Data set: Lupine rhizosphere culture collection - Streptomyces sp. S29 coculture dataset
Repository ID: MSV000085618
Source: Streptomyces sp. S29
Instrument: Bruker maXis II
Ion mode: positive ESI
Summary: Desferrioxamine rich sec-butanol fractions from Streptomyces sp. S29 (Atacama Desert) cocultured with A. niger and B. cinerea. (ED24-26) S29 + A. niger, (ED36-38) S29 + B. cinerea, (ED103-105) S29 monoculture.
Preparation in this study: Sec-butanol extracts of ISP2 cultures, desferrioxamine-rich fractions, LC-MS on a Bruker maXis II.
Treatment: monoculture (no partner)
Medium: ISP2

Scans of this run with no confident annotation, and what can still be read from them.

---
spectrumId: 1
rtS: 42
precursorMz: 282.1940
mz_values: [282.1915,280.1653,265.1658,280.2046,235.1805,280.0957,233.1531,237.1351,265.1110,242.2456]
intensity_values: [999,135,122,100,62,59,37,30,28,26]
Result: Losses from the precursor: NH3 to 265.1658, C2H7N to 237.1351. No confident formula. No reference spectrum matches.

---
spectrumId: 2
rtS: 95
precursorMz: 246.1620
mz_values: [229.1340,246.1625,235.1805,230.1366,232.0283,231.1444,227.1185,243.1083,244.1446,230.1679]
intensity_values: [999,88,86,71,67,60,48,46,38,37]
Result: Losses from the precursor: NH3 to 229.1340. Formula candidates: C14H20N3O+ 0.71. Top candidate: [M+H]+ of C14H19N3O. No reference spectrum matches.

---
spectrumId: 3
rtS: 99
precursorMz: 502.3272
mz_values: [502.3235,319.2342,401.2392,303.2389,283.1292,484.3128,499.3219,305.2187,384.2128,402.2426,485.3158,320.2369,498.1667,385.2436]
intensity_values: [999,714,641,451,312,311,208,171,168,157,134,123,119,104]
assignment: ["precursor","C14H31N4O4+ loss of C9H13NO3","C18H33N4O6+ loss of C5H11NO","C14H31N4O3+ loss of C9H13NO4","C13H19N2O5+","C23H42N5O6+ loss of H2O",null,"C13H29N4O4+ loss of C10H15NO3","C18H30N3O6+ loss of C5H14N2O",null,null,null,null,"C18H33N4O5+ loss of C5H11NO2"]
Result: Likely NCCCCCN(O)C(=O)CCC(=O)NCCCCCN(O)C(=O)CCC(=O)NCCCCC=O (C23H43N5O7, [M+H]+). Class: Fatty Acyls.
Ranked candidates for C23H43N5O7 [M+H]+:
  NCCCCCN(O)C(=O)CCC(=O)NCCCCCN(O)C(=O)CCC(=O)NCCCCC=O (71%)
  something else (29%)

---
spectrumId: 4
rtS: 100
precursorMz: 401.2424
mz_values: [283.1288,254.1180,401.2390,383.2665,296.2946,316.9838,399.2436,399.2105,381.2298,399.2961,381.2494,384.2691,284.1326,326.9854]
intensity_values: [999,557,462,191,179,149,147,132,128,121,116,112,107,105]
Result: Tentative composition C18H33N4O6+. May be an in-source fragment.

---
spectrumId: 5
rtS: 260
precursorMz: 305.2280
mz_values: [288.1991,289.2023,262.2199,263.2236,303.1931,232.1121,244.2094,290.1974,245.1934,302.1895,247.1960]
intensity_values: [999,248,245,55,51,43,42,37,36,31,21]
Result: Losses from the precursor: NH3 to 288.1991, HNCO to 262.2199. Formula candidates: C15H33N2O2S+ 0.72. Top candidate: [M+H]+ of C15H32N2O2S. Under C15H33N2O2S+: fragments: 288.1991 C15H30NO2S+, 262.2199 C14H32NOS+, 244.2094 C14H30NS+. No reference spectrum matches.

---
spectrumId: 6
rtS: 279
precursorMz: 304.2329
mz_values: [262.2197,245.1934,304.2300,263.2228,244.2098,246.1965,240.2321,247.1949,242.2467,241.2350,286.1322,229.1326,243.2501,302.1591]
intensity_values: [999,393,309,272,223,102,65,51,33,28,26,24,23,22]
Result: Losses from the precursor: C2H2O to 262.2197, C2H4O2 to 244.2098. Formula candidates: C16H34NO2S+ 0.12. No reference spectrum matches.

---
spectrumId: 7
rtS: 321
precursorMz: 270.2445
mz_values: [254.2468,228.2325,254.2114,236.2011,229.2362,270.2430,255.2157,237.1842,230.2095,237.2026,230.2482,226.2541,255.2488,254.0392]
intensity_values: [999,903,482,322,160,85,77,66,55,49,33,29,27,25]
assignment: [null,"C14H30NO+ loss of C2H2O","C15H28NO2+ loss of CH4","C15H26NO+ loss of CH6O",null,"precursor",null,null,null,null,null,null,null,null]
Result: Ion formula C16H32NO2+; adduct and structure open.

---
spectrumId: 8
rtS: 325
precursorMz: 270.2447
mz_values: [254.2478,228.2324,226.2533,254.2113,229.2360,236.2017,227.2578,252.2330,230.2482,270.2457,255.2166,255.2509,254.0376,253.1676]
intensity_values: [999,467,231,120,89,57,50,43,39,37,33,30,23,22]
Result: Ion formula C16H32NO2+; adduct and structure open.

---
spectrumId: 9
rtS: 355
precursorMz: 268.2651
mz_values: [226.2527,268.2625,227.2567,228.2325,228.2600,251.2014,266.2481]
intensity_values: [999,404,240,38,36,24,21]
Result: Losses from the precursor: C2H2O to 226.2527. Formula candidates: C17H34NO+ 0.30. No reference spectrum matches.

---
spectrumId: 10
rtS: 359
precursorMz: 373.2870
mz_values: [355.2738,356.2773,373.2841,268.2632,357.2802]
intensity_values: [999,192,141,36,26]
assignment: ["C23H35N2O+ loss of H2O",null,"precursor",null,null]
Result: Likely formula C23H36N2O2 ([M+H]+, ion C23H37N2O2+).

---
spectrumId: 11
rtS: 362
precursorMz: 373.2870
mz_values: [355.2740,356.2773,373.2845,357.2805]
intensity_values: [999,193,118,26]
assignment: ["C23H35N2O+ loss of H2O",null,"precursor",null]
Result: Likely formula C23H36N2O2 ([M+H]+, ion C23H37N2O2+).

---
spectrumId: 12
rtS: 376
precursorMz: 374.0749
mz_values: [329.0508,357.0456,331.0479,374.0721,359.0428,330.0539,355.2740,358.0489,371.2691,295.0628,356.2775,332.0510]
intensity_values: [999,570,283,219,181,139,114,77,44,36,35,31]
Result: Losses from the precursor: NH3 to 357.0456, CH3NO to 329.0508. Formula candidates: C18H17ClN3O2S+ 0.69; C14H16NO11+ 0.29. Top candidate: [M+H]+ of C18H16ClN3O2S. Under C18H17ClN3O2S+: peaks explained: 357.0456 C18H14ClN2O2S+, 329.0508 C17H14ClN2OS+. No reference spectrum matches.

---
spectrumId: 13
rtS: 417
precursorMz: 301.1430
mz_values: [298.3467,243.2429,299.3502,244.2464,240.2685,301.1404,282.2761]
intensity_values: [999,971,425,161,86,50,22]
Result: Tentative composition C16H22NaO4+. Much of the strong signal is not assigned to this ion.

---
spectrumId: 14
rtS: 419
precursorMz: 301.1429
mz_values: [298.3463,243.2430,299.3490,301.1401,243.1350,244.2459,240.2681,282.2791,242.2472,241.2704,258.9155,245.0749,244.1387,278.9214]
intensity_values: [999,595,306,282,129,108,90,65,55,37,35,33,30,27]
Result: Tentative composition C16H22NaO4+. Much of the strong signal is not assigned to this ion.

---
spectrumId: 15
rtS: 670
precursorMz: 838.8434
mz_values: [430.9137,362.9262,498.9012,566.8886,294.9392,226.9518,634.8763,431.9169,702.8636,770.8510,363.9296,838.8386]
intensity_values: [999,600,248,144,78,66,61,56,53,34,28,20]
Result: Likely salt cluster ion: C12H8O20F6Na11+.

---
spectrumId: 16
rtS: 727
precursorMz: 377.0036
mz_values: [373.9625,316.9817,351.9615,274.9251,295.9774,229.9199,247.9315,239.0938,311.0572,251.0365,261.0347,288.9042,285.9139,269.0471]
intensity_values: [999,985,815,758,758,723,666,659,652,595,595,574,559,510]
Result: Likely inorganic or metal-containing ion.

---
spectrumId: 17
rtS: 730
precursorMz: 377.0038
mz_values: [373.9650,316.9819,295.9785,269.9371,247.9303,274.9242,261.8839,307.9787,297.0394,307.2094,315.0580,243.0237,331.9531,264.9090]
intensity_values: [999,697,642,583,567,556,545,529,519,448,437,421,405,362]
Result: Likely inorganic or metal-containing ion.

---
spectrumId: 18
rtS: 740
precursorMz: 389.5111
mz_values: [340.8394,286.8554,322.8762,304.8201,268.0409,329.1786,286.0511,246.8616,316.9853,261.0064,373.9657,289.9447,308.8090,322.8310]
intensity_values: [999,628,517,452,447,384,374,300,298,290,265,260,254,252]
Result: Likely inorganic or metal-containing ion.

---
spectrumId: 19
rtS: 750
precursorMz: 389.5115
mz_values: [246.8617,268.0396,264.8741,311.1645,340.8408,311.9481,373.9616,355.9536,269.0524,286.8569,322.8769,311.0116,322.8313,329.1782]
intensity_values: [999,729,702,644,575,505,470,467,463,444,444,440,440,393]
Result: Likely inorganic or metal-containing ion.

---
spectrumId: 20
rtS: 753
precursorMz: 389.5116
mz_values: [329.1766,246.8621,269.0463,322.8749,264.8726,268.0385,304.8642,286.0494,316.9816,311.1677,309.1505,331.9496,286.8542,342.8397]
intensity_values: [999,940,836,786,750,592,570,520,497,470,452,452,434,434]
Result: Likely inorganic or metal-containing ion.
